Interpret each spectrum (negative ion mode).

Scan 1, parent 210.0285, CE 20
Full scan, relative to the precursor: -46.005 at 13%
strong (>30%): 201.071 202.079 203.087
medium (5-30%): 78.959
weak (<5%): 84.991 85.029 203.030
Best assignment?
The ion is C4H9N3O5P-. Much of the strong signal is not assigned to this ion. Retention time: 5.9 min.

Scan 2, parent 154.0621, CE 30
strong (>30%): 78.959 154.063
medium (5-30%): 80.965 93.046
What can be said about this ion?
Ion formula probably C6H8N3O2-. Retention time: 5.7 min.

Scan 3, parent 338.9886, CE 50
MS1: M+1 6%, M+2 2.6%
strong (>30%): 78.959 [O3P-] 96.970 [H2O4P-] 202.079 203.087 241.012 [C6H10O8P-]
medium (5-30%): 158.926 183.012 201.071 338.989 [precursor]
weak (<5%): 138.981 [C2H4O5P-]
Which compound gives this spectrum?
Ion formula probably C6H13O12P2-. Retention time: 5.8 min.

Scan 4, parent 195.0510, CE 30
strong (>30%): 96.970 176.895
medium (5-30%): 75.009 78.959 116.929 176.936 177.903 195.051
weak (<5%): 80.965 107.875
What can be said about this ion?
The ion is C6H11O7-. This scan alone may not settle the call. The spectrum may be mixed. Retention time: 5.9 min.

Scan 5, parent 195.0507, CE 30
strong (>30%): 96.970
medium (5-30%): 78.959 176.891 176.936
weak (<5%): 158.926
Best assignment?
Ion formula probably C6H11O7-. Much of the strong signal is not assigned to this ion. The spectrum may be mixed. Retention time: 5.8 min.

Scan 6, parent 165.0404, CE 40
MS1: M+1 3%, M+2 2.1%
strong (>30%): 75.009 [C2H3O3-] 121.030 165.041 [precursor]
medium (5-30%): 57.035 [C3H5O-] 59.014 [C2H3O2-] 71.014 [C3H3O2-] 99.009 [C4H3O3-] 129.020 [C5H5O4-] 149.010 [C4H5O6-] 159.208
What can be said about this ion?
Tentatively Xylonic acid, O=C(O)C(O)C(O)C(O)CO (C5H10O6, [M-H]-). Class: Organooxygen compounds. Retention time: 5.8 min.
Chance of each structure for C5H10O6 [M-H]-: Xylonic acid, O=C(O)C(O)C(O)C(O)CO 67%; none of these 33%

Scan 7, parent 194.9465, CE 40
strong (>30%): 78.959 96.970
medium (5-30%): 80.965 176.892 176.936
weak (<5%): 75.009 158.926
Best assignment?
Likely inorganic or metal-containing ion. Retention time: 5.8 min.

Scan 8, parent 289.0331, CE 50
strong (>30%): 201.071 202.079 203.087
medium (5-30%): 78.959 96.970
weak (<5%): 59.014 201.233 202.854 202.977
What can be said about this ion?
The ion is C7H14O10P-. This ion alone may not settle the call. Much of the strong signal is not assigned to this ion. The spectrum may be mixed. Retention time: 5.9 min.

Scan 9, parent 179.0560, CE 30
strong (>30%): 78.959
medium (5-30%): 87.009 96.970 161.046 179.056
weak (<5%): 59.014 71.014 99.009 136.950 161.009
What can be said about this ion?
Ion formula probably C6H11O6-. This scan alone may not settle the call. Much of the strong signal is not assigned to this ion. The spectrum may be mixed. Retention time: 5.8 min.

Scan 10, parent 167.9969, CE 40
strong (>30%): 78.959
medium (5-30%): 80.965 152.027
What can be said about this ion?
Ion formula probably C3H6NO5S-. This scan alone may not settle the call. Much of the strong signal is not assigned to this ion. Retention time: 5.7 min.

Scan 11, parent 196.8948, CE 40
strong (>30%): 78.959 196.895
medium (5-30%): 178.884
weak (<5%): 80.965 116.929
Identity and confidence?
Likely inorganic or metal-containing ion. Retention time: 5.9 min.

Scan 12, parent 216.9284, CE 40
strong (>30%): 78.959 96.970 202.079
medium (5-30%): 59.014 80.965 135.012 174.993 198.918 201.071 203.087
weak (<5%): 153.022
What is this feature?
Likely inorganic or metal-containing ion. Retention time: 5.8 min.

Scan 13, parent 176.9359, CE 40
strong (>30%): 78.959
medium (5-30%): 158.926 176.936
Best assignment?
Likely inorganic or metal-containing ion. Retention time: 5.9 min.

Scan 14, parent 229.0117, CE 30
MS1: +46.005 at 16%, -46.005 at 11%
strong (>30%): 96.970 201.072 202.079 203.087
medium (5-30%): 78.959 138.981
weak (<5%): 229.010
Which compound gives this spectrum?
The ion is C5H10O8P-. Much of the strong signal is not assigned to this ion. Retention time: 5.8 min.

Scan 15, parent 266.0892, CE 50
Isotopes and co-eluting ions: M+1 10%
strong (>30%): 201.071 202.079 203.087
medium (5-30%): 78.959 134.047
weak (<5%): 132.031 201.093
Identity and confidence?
Ion formula probably C10H12N5O4-. Much of the strong signal is not assigned to this ion. Retention time: 5.8 min.

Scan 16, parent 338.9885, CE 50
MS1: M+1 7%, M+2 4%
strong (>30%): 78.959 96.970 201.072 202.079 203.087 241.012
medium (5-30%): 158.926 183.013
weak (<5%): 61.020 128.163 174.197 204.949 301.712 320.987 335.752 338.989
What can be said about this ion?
Ion formula probably C6H13O12P2-. Much of the strong signal is not assigned to this ion. Retention time: 5.9 min.

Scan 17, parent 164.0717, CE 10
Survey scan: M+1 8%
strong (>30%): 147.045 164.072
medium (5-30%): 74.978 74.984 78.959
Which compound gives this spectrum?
Likely formula C9H11NO2 ([M-H]-, ion C9H10NO2-). Retention time: 5.9 min.

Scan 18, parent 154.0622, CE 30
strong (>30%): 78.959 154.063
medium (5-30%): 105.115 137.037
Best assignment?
The ion is C6H8N3O2-. This scan alone may not settle the call. Retention time: 5.8 min.

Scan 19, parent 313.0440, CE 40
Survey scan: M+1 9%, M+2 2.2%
strong (>30%): 78.959 [O3P-] 96.970 [H2O4P-]
medium (5-30%): 138.980 [C2H4O5P-] 201.071 202.079 203.087 313.045 [precursor]
weak (<5%): 101.036 143.047
Best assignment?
Tentatively Phosphoribosyl-N-formylglycineamide, O=CNCC(=O)NC1OC(COP(=O)(O)O)C(O)C1O (C8H15N2O9P, [M-H]-). Retention time: 5.7 min.
Chance of each structure for C8H15N2O9P [M-H]-: Phosphoribosyl-N-formylglycineamide, O=CNCC(=O)NC1OC(COP(=O)(O)O)C(O)C1O 64%; O=CNCC(=O)NC1OCC(O)C(O)C1OP(=O)(O)O 3%; none of these 33%

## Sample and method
Acquired on: Thermo Orbitrap Exploris 120
This injection: run type: pooled QC; material: Tumor cells; chromatography: HILIC; Atlantis Premier BEH Z-HILIC Column (2.1 × 100 mm, 1.7 μm)
Project: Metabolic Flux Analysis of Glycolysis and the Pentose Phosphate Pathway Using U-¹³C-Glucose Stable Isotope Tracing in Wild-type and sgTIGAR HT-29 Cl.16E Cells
